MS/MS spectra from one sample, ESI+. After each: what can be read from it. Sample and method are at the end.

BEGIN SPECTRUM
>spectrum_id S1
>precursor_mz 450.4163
59.062:92|89.060:87|133.086:59|151.096:238 [C6H15O4+]|285.289:24|
347.315:999 [C20H43O4+]|390.229:25|433.386:343|450.416:335 [C25H56NO5+ precursor]
END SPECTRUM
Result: Best ion formula, uncertain: C25H56NO5+. Estimated probability 0.61. Retention 3.8 min.

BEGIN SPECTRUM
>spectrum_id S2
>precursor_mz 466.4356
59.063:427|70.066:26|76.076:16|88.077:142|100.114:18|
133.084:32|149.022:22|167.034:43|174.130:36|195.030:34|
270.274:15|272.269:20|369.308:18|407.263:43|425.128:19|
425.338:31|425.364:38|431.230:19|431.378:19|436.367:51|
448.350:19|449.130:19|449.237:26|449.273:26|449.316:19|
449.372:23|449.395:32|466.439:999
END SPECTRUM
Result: Small ions: 88.077 C4H10NO+, 70.066 C4H8N+. Retention 4.1 min.

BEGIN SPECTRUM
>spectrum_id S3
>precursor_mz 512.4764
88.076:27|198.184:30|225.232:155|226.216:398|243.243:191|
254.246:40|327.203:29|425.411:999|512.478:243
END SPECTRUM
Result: Candidate ion formulas, none certain: C30H62N3O3+ (76% of fragment height). The first would be C30H61N3O3 as [M+H]+. If C30H62N3O3+: main product ions: 425.411 C26H53N2O2+, 243.243 C14H31N2O+, 226.216 C14H28NO+, 225.232 C14H29N2+. Retention 4.3 min.

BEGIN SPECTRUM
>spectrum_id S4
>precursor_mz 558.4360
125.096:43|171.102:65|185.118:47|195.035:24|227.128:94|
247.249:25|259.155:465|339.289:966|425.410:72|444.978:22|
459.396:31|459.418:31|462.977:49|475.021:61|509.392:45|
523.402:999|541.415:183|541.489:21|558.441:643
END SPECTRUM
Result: Neutral losses: H2O + NH3 to 523.402. Small ions: 171.102 C9H15O3+. Retention 4.3 min.

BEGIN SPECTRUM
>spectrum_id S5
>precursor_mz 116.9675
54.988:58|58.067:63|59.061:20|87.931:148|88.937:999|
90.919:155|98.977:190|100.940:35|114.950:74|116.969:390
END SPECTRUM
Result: Reads as inorganic or metal-containing ion. Estimated probability 0.80. Retention 4.3 min.

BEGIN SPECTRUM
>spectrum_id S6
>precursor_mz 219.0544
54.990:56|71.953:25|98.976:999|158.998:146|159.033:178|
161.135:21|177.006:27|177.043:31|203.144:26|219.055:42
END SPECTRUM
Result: Reads as metal adduct ion. Estimated probability 0.60. Retention 4.3 min.

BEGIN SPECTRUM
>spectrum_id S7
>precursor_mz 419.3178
57.072:69|71.086:236 [C5H11+]|85.100:142 [C6H13+]|100.112:21|127.148:152 [C9H19+]|
149.023:766 [C8H5O3+]|161.134:53|167.036:81|183.195:28|195.034:68|
217.024:26|225.201:31|275.158:81|275.172:58|293.187:36|
298.305:109|298.963:48|299.007:18|314.989:320|384.322:123|
402.319:84|402.341:42|402.356:140|419.314:999 [C26H43O4+ precursor]
END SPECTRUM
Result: Best ion formula, uncertain: C26H43O4+. Estimated probability 0.71. Retention 4.4 min.
Chance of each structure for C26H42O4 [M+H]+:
2-(15-methylheptadecoxycarbonyl)benzoic acid, CCC(C)CCCCCCCCCCCCCCOC(=O)c1ccccc1C(=O)O: 10%
bis(3,4,4-trimethylhexyl) benzene-1,2-dicarboxylate, CCC(C)(C)C(C)CCOC(=O)c1ccccc1C(=O)OCCC(C)C(C)(C)CC: 5%
Diisononyl phthalate, CC(C)CCCCCCOC(=O)c1ccccc1C(=O)OCCCCCCC(C)C: 4%
bis(4,5,5-trimethylhexyl) benzene-1,2-dicarboxylate, CC(CCCOC(=O)c1ccccc1C(=O)OCCCC(C)C(C)(C)C)C(C)(C)C: 3%
Octyl decyl phthalate, CCCCCCCCCCOC(=O)c1ccccc1C(=O)OCCCCCCCC: 3%
something else: 75%

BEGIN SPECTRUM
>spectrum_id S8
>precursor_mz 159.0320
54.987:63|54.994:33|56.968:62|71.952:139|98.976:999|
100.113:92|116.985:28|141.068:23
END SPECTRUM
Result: Reads as inorganic or metal-containing ion. Estimated probability 0.80. Retention 4.5 min.

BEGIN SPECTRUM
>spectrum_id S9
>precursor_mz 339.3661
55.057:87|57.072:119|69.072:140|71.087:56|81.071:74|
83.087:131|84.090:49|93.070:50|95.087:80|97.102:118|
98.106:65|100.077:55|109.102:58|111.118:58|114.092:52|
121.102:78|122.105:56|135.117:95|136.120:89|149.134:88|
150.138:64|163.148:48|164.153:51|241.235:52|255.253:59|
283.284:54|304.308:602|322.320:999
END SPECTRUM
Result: Small ions: 135.117 C10H15+, 121.102 C9H13+, 111.118 C8H15+, 109.102 C8H13+, 97.102 C7H13+, 95.087 C7H11+, 93.070 C7H9+. Retention 4.6 min.

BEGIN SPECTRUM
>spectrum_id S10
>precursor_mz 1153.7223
264.267:61 [C18H34N+]|274.088:26 [C18H12NO2+]|292.103:40 [C11H18NO8+]|454.147:15|502.494:64|
520.508:532|538.520:151|682.558:358 [C44H74O5+•]|700.573:268 [C40H78NO8+]|700.612:21|
844.619:198 [C46H86NO12+]|862.623:89 [C46H88NO13+]|1068.454:38|1135.709:539 [C57H103N2O20+ loss of H2O]|1137.051:11|
1153.717:999 [C57H105N2O21+ precursor]
END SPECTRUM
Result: [M+H]+ of C57H104N2O21; a weak lead is GM3 d18:1/16:0, CCCCCCCCCCCCCC=CC(O)C(COC1OC(CO)C(OC2OC(CO)C(O)C(OC3(C(=O)O)CC(O)C(NC(C)=O)C(C(O)C(O)CO)O3)C2O)C(O)C1O)NC(=O)CCCCCCCCCCCCCCC or something close to it. Class: Sphingolipids. Estimated probability 0.52. Retention 4.8 min.
Chance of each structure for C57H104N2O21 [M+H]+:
GM3 d18:1/16:0, CCCCCCCCCCCCCC=CC(O)C(COC1OC(CO)C(OC2OC(CO)C(O)C(OC3(C(=O)O)CC(O)C(NC(C)=O)C(C(O)C(O)CO)O3)C2O)C(O)C1O)NC(=O)CCCCCCCCCCCCCCC: 52%
GM3 d20:1/14:0, CCCCCCCCCCCCCCCC=CC(O)C(COC1OC(CO)C(OC2OC(CO)C(O)C(OC3(C(=O)O)CC(O)C(NC(C)=O)C(C(O)C(O)CO)O3)C2O)C(O)C1O)NC(=O)CCCCCCCCCCCCC: 5%
CCCCCCCCCCCCCC=CC(O)C(COC1OC(CO)C(O)C(OC2OC(CO)C(O)C(OC3(C(=O)O)CC(O)C(NC(C)=O)C(C(O)C(O)CO)O3)C2O)C1O)NC(=O)CCCCCCCCCCCCCCC: 3%
something else: 40%

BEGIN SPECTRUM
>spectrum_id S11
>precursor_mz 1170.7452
264.267:24|292.103:30|502.499:26|520.508:304|538.523:99|
682.561:207|700.570:219 [C40H78NO8+]|844.611:113|862.617:65|1135.708:393 [C57H103N2O20+ loss of H2O + NH3]|
1153.718:999 [C57H105N2O21+ loss of NH3]|1170.735:52
END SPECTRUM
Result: C57H108N3O21+; most likely C57H104N2O21 as [M+NH4]+. No structure assigned. Class: Sphingolipids. Estimated probability 0.84. Retention 4.8 min.
Chance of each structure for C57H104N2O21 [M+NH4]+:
GM3 d18:1/16:0, CCCCCCCCCCCCCC=CC(O)C(COC1OC(CO)C(OC2OC(CO)C(O)C(OC3(C(=O)O)CC(O)C(NC(C)=O)C(C(O)C(O)CO)O3)C2O)C(O)C1O)NC(=O)CCCCCCCCCCCCCCC: 43%
something else: 57%

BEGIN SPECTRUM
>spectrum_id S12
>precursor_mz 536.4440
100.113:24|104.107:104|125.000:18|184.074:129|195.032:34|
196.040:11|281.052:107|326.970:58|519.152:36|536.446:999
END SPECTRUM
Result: Small ions: 104.107 C5H14NO+, 100.113 C6H14N+. Retention 4.9 min.

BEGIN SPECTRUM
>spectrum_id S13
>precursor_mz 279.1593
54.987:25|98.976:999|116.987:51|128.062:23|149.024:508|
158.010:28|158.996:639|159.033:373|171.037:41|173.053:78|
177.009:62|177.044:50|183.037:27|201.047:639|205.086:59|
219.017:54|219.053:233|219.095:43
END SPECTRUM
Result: Probably not a sample metabolite as such: calcium adduct ion, CaC10H27N2O4+. Estimated probability 0.73. Retention 5.1 min.

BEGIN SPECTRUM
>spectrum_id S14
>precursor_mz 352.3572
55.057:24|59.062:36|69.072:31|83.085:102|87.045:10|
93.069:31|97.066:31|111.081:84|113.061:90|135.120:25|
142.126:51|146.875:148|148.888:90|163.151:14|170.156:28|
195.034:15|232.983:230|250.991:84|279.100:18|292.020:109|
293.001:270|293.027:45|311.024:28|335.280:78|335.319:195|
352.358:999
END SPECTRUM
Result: Small ions: 113.061 C6H9O2+, 111.081 C7H11O+, 83.085 C6H11+. Retention 5.1 min.

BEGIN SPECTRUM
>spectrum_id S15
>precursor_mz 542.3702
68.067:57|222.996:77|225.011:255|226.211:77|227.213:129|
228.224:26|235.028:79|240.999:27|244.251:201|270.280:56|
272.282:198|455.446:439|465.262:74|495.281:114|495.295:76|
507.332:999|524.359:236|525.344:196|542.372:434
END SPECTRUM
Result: Neutral losses: NH3 to 525.344, H2O to 524.359, H2O + NH3 to 507.332. Retention 5.1 min.

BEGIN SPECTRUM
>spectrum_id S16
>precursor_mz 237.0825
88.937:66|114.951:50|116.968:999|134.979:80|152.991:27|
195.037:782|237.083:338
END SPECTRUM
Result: Probably not a sample metabolite as such: calcium adduct ion, CaC8H21O3S+. Estimated probability 0.93. Retention 5.3 min.

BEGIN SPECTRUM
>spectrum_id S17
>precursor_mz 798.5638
184.073:132 [C5H15NO4P+]|361.261:7|457.203:18|496.338:22 [C24H51NO7P+]|599.501:46 [C39H67O4+]|
613.493:5|615.491:35 [C39H68O3P+]|623.485:6|711.425:34|739.484:43|
766.529:8|780.492:5|780.555:238 [C44H79NO8P+ loss of H2O]|795.957:13|798.560:999 [C44H81NO9P+ precursor]
END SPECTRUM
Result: Best ion formula, uncertain: C44H81NO9P+. Estimated probability 0.65. Retention 5.3 min.

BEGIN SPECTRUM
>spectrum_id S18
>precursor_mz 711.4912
59.062:207|195.036:220|528.478:656 [C35H62NO2+]|594.387:48|652.470:999 [C41H64O6+•]|
652.509:147|653.474:84
END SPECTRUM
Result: Best ion formula, uncertain: C42H67N2O7+. This ion alone may not settle the call. Estimated probability 0.80. Retention 5.5 min.

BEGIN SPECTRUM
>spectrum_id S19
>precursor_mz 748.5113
184.074:101 [C5H15NO4P+]|563.503:999 [C36H67O4+]
END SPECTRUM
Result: C39H75NO10P+; most likely C39H74NO10P as [M+H]+. No structure assigned. Class: Glycerophospholipids. Estimated probability 0.86. Retention 5.5 min.

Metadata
Source: Homo sapiens
Method: positive mode QTOF
Strain: Huh-7
Material: cultured liver cells
Title: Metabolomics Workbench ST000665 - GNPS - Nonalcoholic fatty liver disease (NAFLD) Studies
